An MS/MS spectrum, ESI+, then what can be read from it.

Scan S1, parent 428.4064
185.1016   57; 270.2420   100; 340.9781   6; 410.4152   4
Best ion formula, uncertain: C26H54NO3+. This scan alone may not settle the call. tR 33.8 min.

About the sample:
Organism: Homo sapiens
Acquired on: LTQ Orbitrap Velos
Preparation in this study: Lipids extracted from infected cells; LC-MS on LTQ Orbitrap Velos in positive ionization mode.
Time: 36 h post-infection
Method: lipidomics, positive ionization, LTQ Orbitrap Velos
Strain: 2B4
Treatment: mock infection
Dose: MOI 5
Material: cells
Title: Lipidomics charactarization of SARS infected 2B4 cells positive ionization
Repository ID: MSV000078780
